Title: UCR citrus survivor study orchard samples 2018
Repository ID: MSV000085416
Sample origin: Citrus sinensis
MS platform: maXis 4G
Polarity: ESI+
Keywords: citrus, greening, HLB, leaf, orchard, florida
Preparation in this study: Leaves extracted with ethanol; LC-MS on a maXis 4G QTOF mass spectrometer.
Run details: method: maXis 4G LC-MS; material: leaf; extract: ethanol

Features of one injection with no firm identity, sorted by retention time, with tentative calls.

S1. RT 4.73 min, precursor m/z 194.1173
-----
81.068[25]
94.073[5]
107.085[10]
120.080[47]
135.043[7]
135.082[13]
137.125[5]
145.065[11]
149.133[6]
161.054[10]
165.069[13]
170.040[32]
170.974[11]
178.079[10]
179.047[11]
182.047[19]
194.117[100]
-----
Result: Likely formula C11H15NO2 ([M+H]+, ion C11H16NO2+).

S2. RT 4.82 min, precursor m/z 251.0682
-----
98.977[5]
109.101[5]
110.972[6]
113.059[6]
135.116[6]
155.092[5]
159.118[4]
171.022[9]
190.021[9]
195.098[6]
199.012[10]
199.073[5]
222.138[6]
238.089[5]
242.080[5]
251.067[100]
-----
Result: Composition C14H12NaO3+; not identified further. This ion alone may not settle the call.

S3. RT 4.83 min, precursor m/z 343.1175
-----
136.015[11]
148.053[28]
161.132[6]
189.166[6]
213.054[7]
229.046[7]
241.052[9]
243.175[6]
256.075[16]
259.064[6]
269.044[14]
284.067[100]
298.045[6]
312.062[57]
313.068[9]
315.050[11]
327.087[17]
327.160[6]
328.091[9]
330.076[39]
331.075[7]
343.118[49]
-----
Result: Likely formula C19H18O6 ([M+H]+, ion C19H19O6+).

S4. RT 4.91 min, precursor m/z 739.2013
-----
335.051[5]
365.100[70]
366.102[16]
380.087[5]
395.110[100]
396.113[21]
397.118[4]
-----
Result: Candidate ion formulas, none certain: C26H40N2NaO21+ (score 0.09, explains 100%).

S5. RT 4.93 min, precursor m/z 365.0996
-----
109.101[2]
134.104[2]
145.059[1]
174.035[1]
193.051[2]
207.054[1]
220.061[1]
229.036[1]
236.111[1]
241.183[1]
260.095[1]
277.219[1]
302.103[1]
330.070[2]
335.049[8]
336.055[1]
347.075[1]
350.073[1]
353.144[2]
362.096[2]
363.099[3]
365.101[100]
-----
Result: Tentative composition C19H18NaO6+. This scan alone may not settle the call.

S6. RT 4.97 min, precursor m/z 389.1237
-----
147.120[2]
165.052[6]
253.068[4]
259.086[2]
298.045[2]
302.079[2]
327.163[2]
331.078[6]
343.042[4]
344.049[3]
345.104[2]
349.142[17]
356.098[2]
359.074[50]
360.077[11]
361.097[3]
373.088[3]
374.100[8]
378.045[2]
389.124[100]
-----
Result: Composition C20H21O8+; not identified further. This scan alone may not settle the call.

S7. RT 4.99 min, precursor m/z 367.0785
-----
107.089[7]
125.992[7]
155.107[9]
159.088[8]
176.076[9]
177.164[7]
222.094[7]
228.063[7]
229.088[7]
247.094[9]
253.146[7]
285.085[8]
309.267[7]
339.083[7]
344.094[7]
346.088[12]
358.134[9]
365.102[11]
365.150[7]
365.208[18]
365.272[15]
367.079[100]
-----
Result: Tentative composition C18H16NaO7+.

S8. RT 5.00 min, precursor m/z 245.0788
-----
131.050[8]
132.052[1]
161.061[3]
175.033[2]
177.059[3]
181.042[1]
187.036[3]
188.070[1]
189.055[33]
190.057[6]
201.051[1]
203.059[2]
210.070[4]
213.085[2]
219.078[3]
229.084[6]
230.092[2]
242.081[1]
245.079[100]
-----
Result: Tentative composition C12H14NaO4+. This scan alone may not settle the call.
Fragment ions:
  m/z 245.079 C12H14NaO4+ precursor
  m/z 201.051 C10H10NaO3+ (loss of C2H4O)
  m/z 189.055 C11H9O3+ (loss of CH5NaO)
  m/z 187.036 C9H8NaO3+ (loss of C3H6O)
  m/z 131.050 C9H7O+ (loss of C3H7NaO3)

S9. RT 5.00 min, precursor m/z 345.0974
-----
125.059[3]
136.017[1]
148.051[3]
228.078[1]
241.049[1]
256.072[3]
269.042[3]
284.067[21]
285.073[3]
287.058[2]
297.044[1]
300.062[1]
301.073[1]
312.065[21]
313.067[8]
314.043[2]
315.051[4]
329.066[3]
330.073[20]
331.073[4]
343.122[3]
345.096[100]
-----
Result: Composition C18H17O7+; not identified further. This scan alone may not settle the call.

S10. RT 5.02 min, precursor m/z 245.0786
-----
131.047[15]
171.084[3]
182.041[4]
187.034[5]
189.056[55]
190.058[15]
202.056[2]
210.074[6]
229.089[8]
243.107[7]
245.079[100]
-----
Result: Composition C12H14NaO4+; not identified further. This scan alone may not settle the call.

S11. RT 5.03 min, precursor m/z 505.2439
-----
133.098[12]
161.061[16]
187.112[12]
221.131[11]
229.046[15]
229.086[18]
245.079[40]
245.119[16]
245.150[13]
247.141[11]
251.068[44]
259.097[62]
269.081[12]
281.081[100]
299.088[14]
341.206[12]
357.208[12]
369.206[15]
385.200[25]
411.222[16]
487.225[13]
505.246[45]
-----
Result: Composition C27H37O9+; not identified further. This scan alone may not settle the call.

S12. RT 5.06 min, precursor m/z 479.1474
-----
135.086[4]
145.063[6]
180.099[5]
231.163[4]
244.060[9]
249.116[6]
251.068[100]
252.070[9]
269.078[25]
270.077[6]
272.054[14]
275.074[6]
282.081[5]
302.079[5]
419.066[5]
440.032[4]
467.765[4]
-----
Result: Composition C28H24NaO6+; not identified further. This scan alone may not settle the call.
Fragment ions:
  m/z 269.078 C14H14NaO4+
  m/z 251.068 C14H12NaO3+

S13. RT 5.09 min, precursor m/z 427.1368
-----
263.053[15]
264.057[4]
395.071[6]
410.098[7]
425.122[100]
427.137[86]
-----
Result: Composition C21H24NaO8+; not identified further. This scan alone may not settle the call.

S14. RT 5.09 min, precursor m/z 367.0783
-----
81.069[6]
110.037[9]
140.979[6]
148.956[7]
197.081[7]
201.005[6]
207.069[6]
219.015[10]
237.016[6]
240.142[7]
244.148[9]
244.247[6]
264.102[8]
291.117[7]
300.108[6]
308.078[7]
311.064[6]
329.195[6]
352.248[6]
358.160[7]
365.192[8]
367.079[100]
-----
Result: Tentative composition C18H16NaO7+. This scan alone may not settle the call.

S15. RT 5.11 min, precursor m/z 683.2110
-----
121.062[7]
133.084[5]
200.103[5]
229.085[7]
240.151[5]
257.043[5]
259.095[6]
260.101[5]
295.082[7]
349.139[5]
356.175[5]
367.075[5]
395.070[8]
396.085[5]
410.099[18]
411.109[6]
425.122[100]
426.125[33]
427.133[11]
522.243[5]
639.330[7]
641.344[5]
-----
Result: Tentative composition C35H35N6O5S2+.
Fragment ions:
  m/z 260.101 C5H18N5O5S+
  m/z 200.103 C8H14N3O3+
  m/z 121.062 C3H9N2O3+

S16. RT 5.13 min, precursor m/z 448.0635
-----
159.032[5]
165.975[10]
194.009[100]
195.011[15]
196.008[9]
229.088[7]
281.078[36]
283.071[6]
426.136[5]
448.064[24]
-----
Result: Candidate ion formulas, none certain: C19H18N3O6S2+ (score 0.14, explains 73%).

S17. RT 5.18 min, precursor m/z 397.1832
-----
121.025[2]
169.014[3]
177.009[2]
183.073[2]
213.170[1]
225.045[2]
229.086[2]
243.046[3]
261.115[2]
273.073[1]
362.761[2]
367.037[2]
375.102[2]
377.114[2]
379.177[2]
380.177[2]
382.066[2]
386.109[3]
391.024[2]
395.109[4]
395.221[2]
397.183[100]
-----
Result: Tentative composition C18H30NaO8+.

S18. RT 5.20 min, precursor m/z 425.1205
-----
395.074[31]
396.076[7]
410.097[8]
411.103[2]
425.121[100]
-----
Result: [M+Na]+ of C21H22O8, probably Nobiletin, COc1ccc(-c2cc(=O)c3c(OC)c(OC)c(OC)c(OC)c3o2)cc1OC. Class: Flavonoids.
Ranked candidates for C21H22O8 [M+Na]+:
  Nobiletin, COc1ccc(-c2cc(=O)c3c(OC)c(OC)c(OC)c(OC)c3o2)cc1OC: 72%
  something else: 28%
Fragment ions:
  m/z 425.121 C21H22NaO8+ precursor
  m/z 410.097 C20H19NaO8+•
  m/z 395.074 C19H16NaO8+ (loss of C2H6)

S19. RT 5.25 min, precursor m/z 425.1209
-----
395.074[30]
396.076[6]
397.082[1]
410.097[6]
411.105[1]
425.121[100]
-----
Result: [M+Na]+ of C21H22O8, probably Nobiletin, COc1ccc(-c2cc(=O)c3c(OC)c(OC)c(OC)c(OC)c3o2)cc1OC. Class: Flavonoids.
Ranked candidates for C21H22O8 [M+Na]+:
  Nobiletin, COc1ccc(-c2cc(=O)c3c(OC)c(OC)c(OC)c(OC)c3o2)cc1OC: 72%
  something else: 28%
Fragment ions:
  m/z 425.121 C21H22NaO8+ precursor
  m/z 411.105 C20H20NaO8+ (loss of CH2)
  m/z 410.097 C20H19NaO8+•
  m/z 395.074 C19H16NaO8+ (loss of C2H6)

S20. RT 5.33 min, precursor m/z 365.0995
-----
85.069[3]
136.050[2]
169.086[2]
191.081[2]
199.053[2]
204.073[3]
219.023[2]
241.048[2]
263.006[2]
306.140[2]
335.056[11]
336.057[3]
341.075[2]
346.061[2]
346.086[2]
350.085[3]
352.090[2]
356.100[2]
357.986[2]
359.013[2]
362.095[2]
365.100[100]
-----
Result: Likely formula C19H18O6 ([M+Na]+, ion C19H18NaO6+).

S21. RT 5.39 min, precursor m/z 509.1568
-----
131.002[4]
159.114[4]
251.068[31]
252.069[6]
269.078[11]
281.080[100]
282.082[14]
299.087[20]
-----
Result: Likely formula C29H26O7 ([M+Na]+, ion C29H26NaO7+). This scan alone may not settle the call.
Fragment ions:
  m/z 281.080 C17H13O4+
  m/z 269.078 C14H14NaO4+
  m/z 251.068 C14H12NaO3+

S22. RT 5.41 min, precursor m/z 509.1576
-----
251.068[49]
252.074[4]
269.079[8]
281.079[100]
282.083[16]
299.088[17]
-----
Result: Likely formula C29H26O7 ([M+Na]+, ion C29H26NaO7+). This scan alone may not settle the call.
Fragment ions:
  m/z 299.088 C15H16NaO5+
  m/z 281.079 C15H14NaO4+
